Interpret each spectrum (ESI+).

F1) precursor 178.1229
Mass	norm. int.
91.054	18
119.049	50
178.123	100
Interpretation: Ion formula C11H16NO+; adduct and structure open. Observed at 39 s.
Annotated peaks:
  91.054 = C7H7+ (loss of C4H9NO)
  119.049 = C8H7O+ (loss of C3H9N)
  178.123 = C11H16NO+ precursor
Candidates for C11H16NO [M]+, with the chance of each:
  trimethyl(phenacyl)azanium, C[N+](C)(C)CC(=O)c1ccccc1 (0.28)
  (2-formylphenyl)methyl-trimethylazanium, C[N+](C)(C)Cc1ccccc1C=O (0.18)
  [(E)-2-(4-hydroxyphenyl)ethenyl]-trimethylazanium, C[N+](C)(C)C=Cc1ccc(O)cc1 (0.13)
  trimethyl-(4-methylbenzoyl)azanium, Cc1ccc(C(=O)[N+](C)(C)C)cc1 (0.05)
  something else (0.36)

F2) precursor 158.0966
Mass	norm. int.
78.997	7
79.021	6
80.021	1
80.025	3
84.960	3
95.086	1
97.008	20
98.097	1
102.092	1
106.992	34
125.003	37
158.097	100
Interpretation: Ion formula probably C11H12N+. This spectrum alone may not be enough to confirm it. Observed at 42 s.

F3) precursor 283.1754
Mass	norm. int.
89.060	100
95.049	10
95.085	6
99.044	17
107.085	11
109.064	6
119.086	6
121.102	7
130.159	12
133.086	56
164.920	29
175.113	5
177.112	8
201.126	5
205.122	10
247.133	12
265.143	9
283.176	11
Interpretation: [M+H]+ of C12H26O7; best candidate, uncertain: Hexaethylene glycol, OCCOCCOCCOCCOCCOCCO. Likely class: Organooxygen compounds. Observed at 44 s.
Annotated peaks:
  89.060 = C4H9O2+ (loss of C8H18O5)
  95.049 = C6H7O+ (loss of C6H20O6)
  95.085 = C7H11+ (loss of C5H16O7)
  99.044 = C5H7O2+ (loss of C7H20O5)
  107.085 = C8H11+ (loss of C4H16O7)
  109.064 = C7H9O+ (loss of C5H18O6)
  119.086 = C9H11+ (loss of C3H16O7)
  133.086 = C6H13O3+ (loss of C6H14O4)
  177.112 = C8H17O4+ (loss of C4H10O3)
  283.176 = C12H27O7+ precursor
Candidates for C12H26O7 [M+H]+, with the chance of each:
  Hexaethylene glycol, OCCOCCOCCOCCOCCOCCO (0.62)
  something else (0.38)

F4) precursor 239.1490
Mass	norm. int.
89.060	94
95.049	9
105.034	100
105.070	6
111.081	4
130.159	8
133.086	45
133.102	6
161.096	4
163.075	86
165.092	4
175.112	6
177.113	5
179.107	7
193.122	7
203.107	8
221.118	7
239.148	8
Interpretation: [M+H]+ of C10H22O6; best candidate, uncertain: pentaethylene glycol, OCCOCCOCCOCCOCCO. Likely class: Organooxygen compounds. Observed at 46 s.
Annotated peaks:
  89.060 = C4H9O2+ (loss of C6H14O4)
  95.049 = C6H7O+ (loss of C4H16O5)
  105.034 = C7H5O+ (loss of C3H18O5)
  105.070 = C8H9+ (loss of C2H14O6)
  111.081 = C7H11O+ (loss of C3H12O5)
  133.086 = C6H13O3+ (loss of C4H10O3)
  177.113 = C8H17O4+ (loss of C2H6O2)
  239.148 = C10H23O6+ precursor
Candidates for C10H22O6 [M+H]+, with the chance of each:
  pentaethylene glycol, OCCOCCOCCOCCOCCO (0.60)
  something else (0.40)

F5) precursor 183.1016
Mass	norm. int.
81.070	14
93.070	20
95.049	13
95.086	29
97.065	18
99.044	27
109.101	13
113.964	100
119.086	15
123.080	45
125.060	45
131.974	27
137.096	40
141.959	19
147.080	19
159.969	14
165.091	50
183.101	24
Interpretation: C10H15O3+; most likely C10H14O3 as [M+H]+. No structure assigned. Observed at 52 s.
Annotated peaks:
  81.070 = C6H9+ (loss of C4H6O3)
  93.070 = C7H9+ (loss of C3H6O3)
  95.049 = C6H7O+ (loss of C4H8O2)
  95.086 = C7H11+ (loss of C3H4O3)
  97.065 = C6H9O+ (loss of C4H6O2)
  99.044 = C5H7O2+ (loss of C5H8O)
  109.101 = C8H13+ (loss of C2H2O3)
  119.086 = C9H11+ (loss of CH2O2 + H2O)
  123.080 = C8H11O+ (loss of C2H4O2)
  125.060 = C7H9O2+ (loss of C3H6O)
  137.096 = C9H13O+ (loss of CH2O2)
  147.080 = C10H11O+ (loss of 2 H2O)
  165.091 = C10H13O2+ (loss of H2O)
  183.101 = C10H15O3+ precursor

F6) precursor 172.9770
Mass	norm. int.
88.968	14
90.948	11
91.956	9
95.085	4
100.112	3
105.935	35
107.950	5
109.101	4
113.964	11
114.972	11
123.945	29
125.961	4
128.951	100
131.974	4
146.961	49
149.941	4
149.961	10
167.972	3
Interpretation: Reads as inorganic or metal-containing ion. Observed at 54 s.

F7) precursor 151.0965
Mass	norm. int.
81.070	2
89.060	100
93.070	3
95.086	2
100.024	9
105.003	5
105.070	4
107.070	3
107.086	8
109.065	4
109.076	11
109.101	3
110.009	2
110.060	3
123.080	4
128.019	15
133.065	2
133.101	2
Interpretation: [M+H]+ of C6H14O4, probably Triethylene glycol, OCCOCCOCCO. Likely class: Organooxygen compounds. Observed at 59 s.
Annotated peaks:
  89.060 = C4H9O2+ from *CCOCCO
Candidates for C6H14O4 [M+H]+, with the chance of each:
  Triethylene glycol, OCCOCCOCCO (0.80)
  something else (0.20)

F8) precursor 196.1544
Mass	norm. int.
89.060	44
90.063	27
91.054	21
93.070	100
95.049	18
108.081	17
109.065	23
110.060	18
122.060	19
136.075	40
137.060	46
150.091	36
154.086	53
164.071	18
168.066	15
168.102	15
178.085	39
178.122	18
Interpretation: Ion formula probably C8H22NO4+. This scan alone may not settle the call. Observed at 61 s.

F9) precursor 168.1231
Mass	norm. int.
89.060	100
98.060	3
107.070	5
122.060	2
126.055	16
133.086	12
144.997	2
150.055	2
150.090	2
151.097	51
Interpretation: [M+NH4]+ of C6H14O4, probably Triethylene glycol, OCCOCCOCCO. Likely class: Organooxygen compounds. Observed at 62 s.
Annotated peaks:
  89.060 = C4H9O2+ from *CCOCCO
  107.070 = C4H11O3+ from *OCCOCCO
  133.086 = C6H13O3+ (loss of H2O + NH3)
  151.097 = C6H15O4+ (loss of NH3)
Candidates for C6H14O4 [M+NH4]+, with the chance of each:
  Triethylene glycol, OCCOCCOCCO (0.81)
  something else (0.19)

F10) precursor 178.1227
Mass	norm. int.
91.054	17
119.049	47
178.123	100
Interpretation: Ion formula C11H16NO+; adduct and structure open. Observed at 66 s.
Annotated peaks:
  91.054 = C7H7+ (loss of C4H9NO)
  119.049 = C8H7O+ (loss of C3H9N)
  178.123 = C11H16NO+ precursor
Candidates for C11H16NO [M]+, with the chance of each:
  trimethyl(phenacyl)azanium, C[N+](C)(C)CC(=O)c1ccccc1 (0.28)
  (2-formylphenyl)methyl-trimethylazanium, C[N+](C)(C)Cc1ccccc1C=O (0.18)
  [(E)-2-(4-hydroxyphenyl)ethenyl]-trimethylazanium, C[N+](C)(C)C=Cc1ccc(O)cc1 (0.13)
  trimethyl-(4-methylbenzoyl)azanium, Cc1ccc(C(=O)[N+](C)(C)C)cc1 (0.05)
  something else (0.36)

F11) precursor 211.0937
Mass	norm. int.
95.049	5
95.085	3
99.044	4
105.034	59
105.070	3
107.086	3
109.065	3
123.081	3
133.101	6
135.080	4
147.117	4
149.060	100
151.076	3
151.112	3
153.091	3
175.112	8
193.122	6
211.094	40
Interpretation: Ion formula probably C9H16NaO4+. This scan alone may not settle the call. Observed at 70 s.

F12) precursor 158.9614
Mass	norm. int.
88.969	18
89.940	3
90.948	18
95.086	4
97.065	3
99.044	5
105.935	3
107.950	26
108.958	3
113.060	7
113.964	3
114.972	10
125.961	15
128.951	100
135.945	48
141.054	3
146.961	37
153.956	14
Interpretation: Reads as inorganic or metal-containing ion. Observed at 88 s.

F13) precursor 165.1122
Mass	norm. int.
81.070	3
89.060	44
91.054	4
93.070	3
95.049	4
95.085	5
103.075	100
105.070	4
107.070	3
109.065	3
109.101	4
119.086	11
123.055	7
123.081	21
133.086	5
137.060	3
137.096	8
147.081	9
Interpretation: [M+H]+ of C7H16O4; a weak lead is Triethylene glycol monomethyl ether, COCCOCCOCCO or something close to it. Observed at 97 s.
Annotated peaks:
  89.060 = C4H9O2+ (loss of C3H8O2)
  95.049 = C6H7O+ (loss of CH10O3)
  103.075 = C5H11O2+ (loss of C2H6O2)
  133.086 = C6H13O3+ (loss of CH4O)
Candidates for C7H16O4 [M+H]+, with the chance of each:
  Triethylene glycol monomethyl ether, COCCOCCOCCO (0.10)
  something else (0.90)

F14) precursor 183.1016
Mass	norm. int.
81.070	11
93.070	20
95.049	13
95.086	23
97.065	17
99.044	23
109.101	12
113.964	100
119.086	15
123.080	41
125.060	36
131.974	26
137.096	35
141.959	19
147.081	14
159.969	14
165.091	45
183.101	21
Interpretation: C10H15O3+; most likely C10H14O3 as [M+H]+. No structure assigned. Observed at 100 s.
Annotated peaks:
  81.070 = C6H9+ (loss of C4H6O3)
  93.070 = C7H9+ (loss of C3H6O3)
  95.049 = C6H7O+ (loss of C4H8O2)
  95.086 = C7H11+ (loss of C3H4O3)
  97.065 = C6H9O+ (loss of C4H6O2)
  99.044 = C5H7O2+ (loss of C5H8O)
  109.101 = C8H13+ (loss of C2H2O3)
  119.086 = C9H11+ (loss of CH2O2 + H2O)
  123.080 = C8H11O+ (loss of C2H4O2)
  125.060 = C7H9O2+ (loss of C3H6O)
  137.096 = C9H13O+ (loss of CH2O2)
  147.081 = C10H11O+ (loss of 2 H2O)
  165.091 = C10H13O2+ (loss of H2O)
  183.101 = C10H15O3+ precursor

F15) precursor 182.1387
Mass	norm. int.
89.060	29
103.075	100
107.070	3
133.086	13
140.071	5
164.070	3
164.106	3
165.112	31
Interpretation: [M+NH4]+ of C7H16O4, probably Triethylene glycol monomethyl ether, COCCOCCOCCO. Likely class: Organooxygen compounds. Observed at 101 s.
Annotated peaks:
  89.060 = C4H9O2+ (loss of C3H11NO2)
  103.075 = C5H11O2+ from *CCOCCOC
  133.086 = C6H13O3+ (loss of CH7NO)
  165.112 = C7H17O4+ (loss of NH3)
Candidates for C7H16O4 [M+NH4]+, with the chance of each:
  Triethylene glycol monomethyl ether, COCCOCCOCCO (0.80)
  something else (0.20)

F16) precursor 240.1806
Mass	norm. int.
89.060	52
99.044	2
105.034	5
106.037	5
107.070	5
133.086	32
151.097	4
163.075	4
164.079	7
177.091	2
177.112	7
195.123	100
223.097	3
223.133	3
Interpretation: [M+NH4]+ of C10H22O5, probably 3,6,9,12-Tetraoxatetradecan-1-ol, CCOCCOCCOCCOCCO. Likely class: Organooxygen compounds. Observed at 103 s.
Annotated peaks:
  89.060 = C4H9O2+ (loss of C6H17NO3)
  107.070 = C4H11O3+ from *OCCOCCO
  177.112 = C8H17O4+ (loss of C2H9NO)
  195.123 = C8H19O5+ (loss of C2H7N)
Candidates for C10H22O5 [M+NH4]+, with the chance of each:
  3,6,9,12-Tetraoxatetradecan-1-ol, CCOCCOCCOCCOCCO (0.71)
  something else (0.29)

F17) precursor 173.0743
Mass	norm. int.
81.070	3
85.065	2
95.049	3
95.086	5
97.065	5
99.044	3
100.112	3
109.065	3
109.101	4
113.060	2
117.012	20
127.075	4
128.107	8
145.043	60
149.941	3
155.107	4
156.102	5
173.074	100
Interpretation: C7H13N2OS+; most likely C7H12N2OS as [M+H]+. No structure assigned. Observed at 111 s.
Annotated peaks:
  81.070 = C6H9+ (loss of CH4N2OS)
  85.065 = C5H9O+ (loss of C2H4N2S)
  95.049 = C6H7O+ (loss of CH6N2S)
  95.086 = C7H11+ (loss of H2N2OS)
  97.065 = C6H9O+ (loss of CH4N2S)
  109.065 = C7H9O+ (loss of H4N2S)
  117.012 = C3H5N2OS+ (loss of C4H8)
  145.043 = C5H9N2OS+ (loss of C2H4)
  173.074 = C7H13N2OS+ precursor

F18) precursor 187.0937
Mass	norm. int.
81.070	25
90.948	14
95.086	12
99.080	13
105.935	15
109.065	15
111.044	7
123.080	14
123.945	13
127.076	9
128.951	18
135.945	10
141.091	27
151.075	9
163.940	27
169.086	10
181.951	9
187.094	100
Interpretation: Ion formula probably C7H16NaO4+. This ion alone may not settle the call. Observed at 116 s.

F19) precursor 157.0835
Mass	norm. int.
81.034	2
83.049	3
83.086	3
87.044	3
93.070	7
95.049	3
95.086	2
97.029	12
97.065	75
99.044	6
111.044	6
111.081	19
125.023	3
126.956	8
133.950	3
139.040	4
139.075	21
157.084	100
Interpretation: C6H14NaO3+; most likely C6H14O3 as [M+Na]+. No structure assigned. This ion alone may not settle the call. Observed at 125 s.
Annotated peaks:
  83.049 = C5H7O+ (loss of CH7NaO2)
  97.065 = C6H9O+ (loss of H5NaO2)
  157.084 = C6H14NaO3+ precursor

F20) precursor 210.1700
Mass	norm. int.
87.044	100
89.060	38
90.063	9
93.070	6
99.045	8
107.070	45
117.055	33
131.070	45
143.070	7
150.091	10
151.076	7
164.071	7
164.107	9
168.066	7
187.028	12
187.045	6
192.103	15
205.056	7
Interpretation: Ion formula probably C9H24NO4+. Observed at 139 s.
Annotated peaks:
  87.044 = C4H7O2+ (loss of C5H17NO2)
  89.060 = C4H9O2+ (loss of C5H15NO2)
  93.070 = C7H9+ (loss of C2H15NO4)
  99.045 = C5H7O2+ (loss of C4H17NO2)
  107.070 = C4H11O3+ (loss of C5H13NO)

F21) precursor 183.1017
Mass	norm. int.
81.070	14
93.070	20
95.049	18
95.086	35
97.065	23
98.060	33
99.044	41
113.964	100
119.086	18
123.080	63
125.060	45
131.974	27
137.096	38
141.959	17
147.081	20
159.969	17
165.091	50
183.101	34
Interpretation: C10H15O3+; most likely C10H14O3 as [M+H]+. No structure assigned. Observed at 141 s.
Annotated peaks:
  81.070 = C6H9+ (loss of C4H6O3)
  93.070 = C7H9+ (loss of C3H6O3)
  95.049 = C6H7O+ (loss of C4H8O2)
  95.086 = C7H11+ (loss of C3H4O3)
  97.065 = C6H9O+ (loss of C4H6O2)
  99.044 = C5H7O2+ (loss of C5H8O)
  119.086 = C9H11+ (loss of CH2O2 + H2O)
  123.080 = C8H11O+ (loss of C2H4O2)
  125.060 = C7H9O2+ (loss of C3H6O)
  137.096 = C9H13O+ (loss of CH2O2)
  147.081 = C10H11O+ (loss of 2 H2O)
  165.091 = C10H13O2+ (loss of H2O)
  183.101 = C10H15O3+ precursor

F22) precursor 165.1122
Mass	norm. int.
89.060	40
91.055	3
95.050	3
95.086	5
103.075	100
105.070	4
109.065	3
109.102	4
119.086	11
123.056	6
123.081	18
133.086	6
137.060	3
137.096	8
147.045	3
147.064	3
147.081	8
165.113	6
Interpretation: [M+H]+ of C7H16O4; a weak lead is Triethylene glycol monomethyl ether, COCCOCCOCCO or something close to it. Observed at 145 s.
Annotated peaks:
  89.060 = C4H9O2+ (loss of C3H8O2)
  103.075 = C5H11O2+ (loss of C2H6O2)
  133.086 = C6H13O3+ (loss of CH4O)
  165.113 = C7H17O4+ precursor
Candidates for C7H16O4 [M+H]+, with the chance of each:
  Triethylene glycol monomethyl ether, COCCOCCOCCO (0.10)
  something else (0.90)

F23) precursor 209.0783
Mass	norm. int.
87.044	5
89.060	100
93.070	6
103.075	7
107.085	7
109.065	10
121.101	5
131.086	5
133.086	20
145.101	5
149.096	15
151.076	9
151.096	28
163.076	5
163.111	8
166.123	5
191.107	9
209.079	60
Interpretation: C9H14NaO4+; most likely C9H14O4 as [M+Na]+. No structure assigned. Observed at 145 s.
Annotated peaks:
  87.044 = C4H7O2+ (loss of C5H7NaO2)
  89.060 = C4H9O2+ (loss of C5H5NaO2)
  93.070 = C7H9+ (loss of C2H5NaO4)
  103.075 = C5H11O2+ (loss of C4H3NaO2)
  107.085 = C8H11+ (loss of CH3NaO4)
  109.065 = C7H9O+ (loss of C2H5NaO3)
  133.086 = C6H13O3+ (loss of C3HNaO)
  209.079 = C9H14NaO4+ precursor

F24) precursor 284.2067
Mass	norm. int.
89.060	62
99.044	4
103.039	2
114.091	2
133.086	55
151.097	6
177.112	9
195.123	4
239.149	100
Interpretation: [M+NH4]+ of C12H26O6; best candidate, uncertain: 3,6,9,12,15-Pentaoxaheptadecan-1-ol, CCOCCOCCOCCOCCOCCO. Likely class: Organooxygen compounds. Observed at 150 s.
Annotated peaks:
  89.060 = C4H9O2+ (loss of C8H21NO4)
  133.086 = C6H13O3+ (loss of C6H17NO3)
  151.097 = C6H15O4+ (loss of C6H15NO2)
  195.123 = C8H19O5+ (loss of C4H11NO)
  239.149 = C10H23O6+ (loss of C2H7N)
Candidates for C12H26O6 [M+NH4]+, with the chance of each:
  3,6,9,12,15-Pentaoxaheptadecan-1-ol, CCOCCOCCOCCOCCOCCO (0.55)
  something else (0.45)

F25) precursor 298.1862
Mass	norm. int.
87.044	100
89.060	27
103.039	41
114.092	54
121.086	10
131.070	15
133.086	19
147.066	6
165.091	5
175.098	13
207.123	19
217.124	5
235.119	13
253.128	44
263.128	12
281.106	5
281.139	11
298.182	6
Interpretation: Ion formula C12H28NO7+; adduct and structure open. This scan alone may not settle the call. Observed at 152 s.
Annotated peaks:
  87.044 = C4H7O2+
  89.060 = C4H9O2+
  103.039 = C4H7O3+ (loss of C8H21NO4)
  131.070 = C6H11O3+ (loss of C6H17NO4)
  133.086 = C6H13O3+ (loss of C6H15NO4)
  147.066 = C6H11O4+ (loss of C6H17NO3)
  165.091 = C10H13O2+ (loss of C2H15NO5)
  207.123 = C9H19O5+ (loss of C3H9NO2)
  253.128 = C10H21O7+ (loss of C2H7N)

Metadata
Source given for the study: environmental samples
Instrument: Q Exactive
Study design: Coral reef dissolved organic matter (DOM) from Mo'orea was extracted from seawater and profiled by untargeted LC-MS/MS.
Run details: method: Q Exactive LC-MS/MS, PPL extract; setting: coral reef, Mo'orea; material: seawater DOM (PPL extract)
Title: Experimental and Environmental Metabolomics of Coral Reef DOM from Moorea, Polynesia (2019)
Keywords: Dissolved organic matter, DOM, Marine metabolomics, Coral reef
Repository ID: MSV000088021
